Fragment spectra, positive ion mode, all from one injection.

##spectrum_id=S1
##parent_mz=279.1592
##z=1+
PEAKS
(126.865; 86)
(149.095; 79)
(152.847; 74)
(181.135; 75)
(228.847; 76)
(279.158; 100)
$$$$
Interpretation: Composition C16H23O4+; not identified further. A better scan would help confirm this. Elutes at 21 s.

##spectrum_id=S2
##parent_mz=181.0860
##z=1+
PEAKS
(79.091; 4)
(93.070; 8) [C7H9+ (C3H4O3 lost)]
(107.085; 6) [C8H11+ (C2H2O3 lost)]
(121.064; 8) [C8H9O+ (C2H4O2 lost)]
(121.100; 9)
(125.059; 4) [C7H9O2+ (C3H4O lost)]
(135.080; 22) [C9H11O+ (CH2O2 lost)]
(139.075; 9) [C8H11O2+ (C2H2O lost)]
(153.054; 5) [C8H9O3+ (C2H4 lost)]
(153.090; 8) [C9H13O2+ (CO lost)]
(163.039; 8)
(163.075; 12) [C10H11O2+ (H2O lost)]
(163.111; 10)
(181.085; 100) [precursor]
$$$$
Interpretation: Likely formula C10H12O3 ([M+H]+, ion C10H13O3+). (p = 0.82). Elutes at 22 s.
Structure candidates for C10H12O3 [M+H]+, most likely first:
- COc1ccc(CCC(=O)O)cc1, p=11%
- other, p=89%

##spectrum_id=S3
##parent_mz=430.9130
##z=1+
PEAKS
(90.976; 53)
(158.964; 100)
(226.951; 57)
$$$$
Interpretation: Likely salt cluster ion: C6H6O12Na7+. (p = 0.84). Elutes at 33 s.

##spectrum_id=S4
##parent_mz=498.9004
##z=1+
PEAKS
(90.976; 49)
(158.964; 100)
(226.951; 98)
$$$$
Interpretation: Likely salt cluster ion: C7H3O10F6Na6+. (p = 0.96). Elutes at 34 s.

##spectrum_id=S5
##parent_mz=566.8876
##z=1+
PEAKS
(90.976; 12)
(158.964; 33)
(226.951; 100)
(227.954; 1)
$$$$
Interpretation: Likely inorganic or metal-containing ion. (p = 0.80). Elutes at 34 s.

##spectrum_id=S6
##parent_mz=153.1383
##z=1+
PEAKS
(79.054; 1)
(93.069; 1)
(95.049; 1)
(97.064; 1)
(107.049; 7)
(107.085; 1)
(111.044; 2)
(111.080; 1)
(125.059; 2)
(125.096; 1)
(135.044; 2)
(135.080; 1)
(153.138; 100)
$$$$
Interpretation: Best ion formula, uncertain: C9H17N2+. This spectrum alone may not be enough to confirm it. Elutes at 39 s.

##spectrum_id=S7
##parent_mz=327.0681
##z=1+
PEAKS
(98.984; 6)
(142.938; 6)
(211.057; 9) [C8H12NaO5+]
(223.056; 5) [C9H12NaO5+]
(237.073; 13) [C10H14NaO5+ (C2H2O4 lost)]
(237.109; 5)
(247.055; 6)
(265.067; 5) [C11H14NaO6+ (CH2O3 lost)]
(265.104; 4)
(281.060; 4)
(283.078; 14) [C11H16NaO7+ (CO2 lost)]
(309.056; 9) [C12H14NaO8+ (H2O lost)]
(309.088; 9)
(327.069; 100) [precursor]
$$$$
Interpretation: Best ion formula, uncertain: C12H16NaO9+. (p = 0.52). Elutes at 41 s.

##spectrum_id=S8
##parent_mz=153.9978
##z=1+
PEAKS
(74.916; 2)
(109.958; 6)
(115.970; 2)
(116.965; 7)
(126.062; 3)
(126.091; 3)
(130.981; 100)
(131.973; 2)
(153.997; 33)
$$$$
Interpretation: Likely inorganic or metal-containing ion. (p = 0.80). Elutes at 47 s.

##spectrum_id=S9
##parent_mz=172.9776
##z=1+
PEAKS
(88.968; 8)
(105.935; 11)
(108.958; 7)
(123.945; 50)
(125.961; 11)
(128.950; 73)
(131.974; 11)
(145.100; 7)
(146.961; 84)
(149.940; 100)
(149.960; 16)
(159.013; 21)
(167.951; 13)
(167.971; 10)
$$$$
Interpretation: Likely inorganic or metal-containing ion. (p = 0.80). Elutes at 47 s.

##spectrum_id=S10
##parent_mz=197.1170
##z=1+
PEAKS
(123.080; 17) [C8H11O+ (C3H6O2 lost)]
(135.117; 22) [C10H15+ (CH2O3 lost)]
(137.059; 11) [C8H9O2+ (C3H8O lost)]
(151.038; 12)
(151.074; 13) [C9H11O2+ (C2H6O lost)]
(151.084; 13)
(155.069; 8) [C8H11O3+ (C3H6 lost)]
(169.069; 13)
(179.000; 18)
(179.052; 14)
(179.068; 10)
(179.079; 17)
(179.106; 48) [C11H15O2+ (H2O lost)]
(197.116; 100) [precursor]
$$$$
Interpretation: Likely formula C11H16O3 ([M+H]+, ion C11H17O3+). (p = 0.73). Elutes at 50 s.
Structure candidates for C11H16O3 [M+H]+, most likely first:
- Loliolide, CC1(C)CC(O)CC2(C)OC(=O)C=C12, p=22%
- other, p=78%

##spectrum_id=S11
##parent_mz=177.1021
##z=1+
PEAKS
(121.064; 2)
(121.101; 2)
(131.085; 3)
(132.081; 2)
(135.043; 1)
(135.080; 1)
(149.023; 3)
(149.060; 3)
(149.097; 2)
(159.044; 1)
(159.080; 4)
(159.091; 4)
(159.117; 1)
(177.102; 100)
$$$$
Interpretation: Best ion formula, uncertain: C10H13N2O+. Elutes at 51 s.

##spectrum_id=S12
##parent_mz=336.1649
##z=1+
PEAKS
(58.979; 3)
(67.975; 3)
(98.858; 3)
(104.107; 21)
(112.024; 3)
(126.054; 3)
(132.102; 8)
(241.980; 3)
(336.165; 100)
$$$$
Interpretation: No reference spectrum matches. Candidate ion formulas, none certain: C14H26NO8+, score 0.62. By mass alone: 132.102 C6H14NO2+, 104.107 C5H14NO+. Often a marker: 104.107 (choline); isomers are possible. Elutes at 52 s.

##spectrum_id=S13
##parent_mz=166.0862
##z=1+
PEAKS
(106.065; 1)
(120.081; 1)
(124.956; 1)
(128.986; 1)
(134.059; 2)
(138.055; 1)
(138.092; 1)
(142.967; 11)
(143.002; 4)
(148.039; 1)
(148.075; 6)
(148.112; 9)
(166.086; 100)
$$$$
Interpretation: Likely formula C9H11NO2 ([M+H]+, ion C9H12NO2+). Elutes at 55 s.

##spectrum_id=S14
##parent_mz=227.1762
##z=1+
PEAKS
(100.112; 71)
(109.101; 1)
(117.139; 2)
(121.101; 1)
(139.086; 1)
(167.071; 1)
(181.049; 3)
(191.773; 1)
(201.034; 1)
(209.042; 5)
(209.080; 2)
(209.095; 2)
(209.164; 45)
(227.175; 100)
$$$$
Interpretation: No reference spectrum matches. No confident formula. Mass differences fit H2O to 209.164. By mass alone: 100.112 C6H14N+. Elutes at 57 s.

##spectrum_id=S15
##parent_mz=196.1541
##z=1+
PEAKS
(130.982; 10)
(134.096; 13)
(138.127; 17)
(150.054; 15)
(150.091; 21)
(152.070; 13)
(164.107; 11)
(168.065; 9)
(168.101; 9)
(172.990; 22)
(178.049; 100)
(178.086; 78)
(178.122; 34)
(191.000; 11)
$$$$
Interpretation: Best ion formula, uncertain: C8H22NO4+. This ion alone may not settle the call. Elutes at 59 s.

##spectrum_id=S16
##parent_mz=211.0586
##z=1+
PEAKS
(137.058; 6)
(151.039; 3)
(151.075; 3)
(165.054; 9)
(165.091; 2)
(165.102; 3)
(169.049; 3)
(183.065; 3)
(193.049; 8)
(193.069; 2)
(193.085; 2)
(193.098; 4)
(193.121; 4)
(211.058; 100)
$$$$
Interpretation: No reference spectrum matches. No confident formula. Mass differences fit H2O to 193.049, CH2O2 to 165.054, C2H2O3 to 137.058. By mass alone: 151.075 C9H11O2+. Elutes at 68 s.

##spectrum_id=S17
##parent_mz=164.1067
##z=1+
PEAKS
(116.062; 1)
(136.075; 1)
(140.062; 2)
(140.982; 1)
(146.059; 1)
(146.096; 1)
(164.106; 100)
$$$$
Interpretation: Likely formula C10H13NO ([M+H]+, ion C10H14NO+). Elutes at 71 s.

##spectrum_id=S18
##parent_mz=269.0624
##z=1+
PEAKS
(99.043; 1) [C5H7O2+]
(139.074; 1) [C8H11O2+]
(165.051; 3) [C7H10NaO3+]
(179.068; 2) [C8H12NaO3+ (C2H2O4 lost)]
(181.049; 1) [C9H9O4+ (CH5NaO3 lost)]
(195.063; 2) [C8H12NaO4+ (C2H2O3 lost)]
(207.062; 3) [C9H12NaO4+ (CH2O3 lost)]
(209.043; 1)
(223.058; 5) [C9H12NaO5+ (CH2O2 lost)]
(225.073; 4) [C9H14NaO5+ (CO2 lost)]
(251.053; 11)
(251.106; 4)
(251.140; 1)
(269.062; 100) [precursor]
$$$$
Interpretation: Likely formula C10H14O7 ([M+Na]+, ion C10H14NaO7+). (p = 0.95). Elutes at 73 s.

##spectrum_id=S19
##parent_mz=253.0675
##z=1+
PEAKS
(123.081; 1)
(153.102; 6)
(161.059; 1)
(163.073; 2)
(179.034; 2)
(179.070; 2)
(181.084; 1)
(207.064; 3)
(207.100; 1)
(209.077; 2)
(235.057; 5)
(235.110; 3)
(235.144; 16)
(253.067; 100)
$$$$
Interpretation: Best ion formula, uncertain: C10H14NaO6+. This ion alone may not settle the call. Elutes at 73 s.

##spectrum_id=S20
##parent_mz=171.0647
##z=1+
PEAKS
(83.049; 8) [C5H7O+ (C3H4O3 lost)]
(89.070; 13)
(99.043; 5) [C5H7O2+ (C3H4O2 lost)]
(109.064; 5) [C7H9O+ (CH2O3 lost)]
(111.044; 87) [C6H7O2+ (C2H4O2 lost)]
(111.079; 7)
(125.059; 21) [C7H9O2+ (CH2O2 lost)]
(125.095; 8)
(129.054; 7) [C6H9O3+ (C2H2O lost)]
(129.101; 5)
(135.044; 13) [C8H7O2+ (2 H2O lost)]
(153.054; 33) [C8H9O3+ (H2O lost)]
(153.090; 12)
(171.064; 100) [precursor]
$$$$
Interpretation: Likely formula C8H10O4 ([M+H]+, ion C8H11O4+). (p = 0.85). Elutes at 73 s.

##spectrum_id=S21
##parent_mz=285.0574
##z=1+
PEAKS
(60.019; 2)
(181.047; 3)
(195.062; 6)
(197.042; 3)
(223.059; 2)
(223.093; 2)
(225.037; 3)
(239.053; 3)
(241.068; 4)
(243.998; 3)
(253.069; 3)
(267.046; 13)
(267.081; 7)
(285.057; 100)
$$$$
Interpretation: Best ion formula, uncertain: C10H14NaO8+. Elutes at 75 s.

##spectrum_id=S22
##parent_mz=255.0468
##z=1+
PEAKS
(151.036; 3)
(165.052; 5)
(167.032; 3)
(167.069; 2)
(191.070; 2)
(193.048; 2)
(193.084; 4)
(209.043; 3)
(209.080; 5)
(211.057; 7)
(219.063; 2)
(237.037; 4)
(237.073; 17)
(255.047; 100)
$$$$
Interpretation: Best ion formula, uncertain: C9H12NaO7+. Elutes at 75 s.

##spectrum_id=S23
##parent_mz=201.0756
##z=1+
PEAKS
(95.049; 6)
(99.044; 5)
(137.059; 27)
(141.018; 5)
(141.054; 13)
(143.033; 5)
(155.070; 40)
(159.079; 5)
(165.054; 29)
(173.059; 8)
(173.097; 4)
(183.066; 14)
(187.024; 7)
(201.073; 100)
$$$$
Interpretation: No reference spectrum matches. Candidate ion formulas, none certain: C9H13O5+, score 0.94. If right, neutral C9H12O5, [M+H]+. Assuming C9H13O5+: main product ions: 165.054 C9H9O3+, 155.070 C8H11O3+, 143.033 C6H7O4+, 141.054 C7H9O3+, 141.018 C6H5O4+, 137.059 C8H9O2+, 99.044 C5H7O2+, 95.049 C6H7O+. Mass differences fit 2 H2O to 165.054, CH2O2 to 155.070, C2H4O2 to 141.054, CH2O2 + H2O to 137.059. Elutes at 86 s.

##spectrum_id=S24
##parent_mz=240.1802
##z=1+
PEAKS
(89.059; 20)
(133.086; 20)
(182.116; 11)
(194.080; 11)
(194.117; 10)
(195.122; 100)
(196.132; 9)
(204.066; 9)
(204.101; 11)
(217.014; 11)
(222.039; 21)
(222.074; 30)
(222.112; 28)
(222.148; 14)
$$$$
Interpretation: [M+NH4]+ of C10H22O5; best candidate, uncertain: 3,6,9,12-Tetraoxatetradecan-1-ol, CCOCCOCCOCCOCCO. Elutes at 92 s.

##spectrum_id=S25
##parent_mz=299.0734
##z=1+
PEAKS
(183.065; 2) [C9H11O4+]
(197.098; 1)
(199.107; 1)
(209.078; 3) [C9H14NaO4+ (C2H2O4 lost)]
(219.062; 2) [C10H12NaO4+ (CH4O4 lost)]
(223.057; 2) [C9H12NaO5+ (C2H4O3 lost)]
(237.072; 5)
(239.053; 2) [C9H12NaO6+ (C2H4O2 lost)]
(253.067; 4) [C10H14NaO6+ (CH2O2 lost)]
(255.081; 4)
(263.052; 2)
(281.061; 18) [C11H14NaO7+ (H2O lost)]
(281.097; 5)
(299.072; 100) [precursor]
$$$$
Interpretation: Best ion formula, uncertain: C11H16NaO8+. (p = 0.82). Elutes at 95 s.

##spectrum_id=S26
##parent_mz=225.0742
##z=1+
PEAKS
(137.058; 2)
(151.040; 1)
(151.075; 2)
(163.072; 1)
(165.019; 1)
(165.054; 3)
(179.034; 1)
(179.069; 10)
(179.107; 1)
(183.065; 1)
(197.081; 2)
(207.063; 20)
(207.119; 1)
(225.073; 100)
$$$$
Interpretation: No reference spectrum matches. No confident formula. Mass differences fit H2O to 207.063, CH2O2 to 179.069. By mass alone: 151.075 C9H11O2+. Elutes at 103 s.

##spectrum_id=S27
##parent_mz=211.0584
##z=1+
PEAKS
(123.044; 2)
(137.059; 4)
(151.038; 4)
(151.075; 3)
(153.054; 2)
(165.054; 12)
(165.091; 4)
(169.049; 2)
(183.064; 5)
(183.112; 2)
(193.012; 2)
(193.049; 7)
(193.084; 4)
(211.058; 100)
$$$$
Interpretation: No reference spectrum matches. No confident formula. Mass differences fit H2O to 193.049, CO to 183.064, C2H2O to 169.049, C2H4O2 to 151.038. By mass alone: 151.075 C9H11O2+, 137.059 C8H9O2+, 123.044 C7H7O2+. Elutes at 104 s.

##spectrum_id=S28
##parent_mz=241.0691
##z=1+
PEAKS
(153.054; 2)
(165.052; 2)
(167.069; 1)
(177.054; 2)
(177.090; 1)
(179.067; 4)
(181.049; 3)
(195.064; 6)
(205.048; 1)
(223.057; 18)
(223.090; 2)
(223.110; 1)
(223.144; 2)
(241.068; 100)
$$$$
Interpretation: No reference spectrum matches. Candidate ion formulas, none certain: C5H14N4O5P+, score 0.35. Mass differences fit H2O to 223.057, CH2O2 to 195.064, C2H4O2 to 181.049. By mass alone: 153.054 C8H9O3+. Elutes at 108 s.

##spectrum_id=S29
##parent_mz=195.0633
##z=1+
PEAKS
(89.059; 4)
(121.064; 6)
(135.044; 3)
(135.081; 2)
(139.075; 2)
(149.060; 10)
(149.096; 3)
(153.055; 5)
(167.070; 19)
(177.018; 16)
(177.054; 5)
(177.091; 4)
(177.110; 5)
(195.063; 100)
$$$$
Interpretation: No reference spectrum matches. No confident formula. By mass alone: 167.070 C9H11O3+, 153.055 C8H9O3+, 139.075 C8H11O2+, 121.064 C8H9O+, 89.059 C4H9O2+. Often a marker: 89.059 (polyethylene glycol unit); isomers are possible. Elutes at 110 s.

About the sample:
Source given for the study: environmental samples
Acquired on: LTQ Orbitrap Elite
Material: aerosol
Setting: coastal air
Latitude and longitude as deposited: 32.87 N, 117.25 W
Method: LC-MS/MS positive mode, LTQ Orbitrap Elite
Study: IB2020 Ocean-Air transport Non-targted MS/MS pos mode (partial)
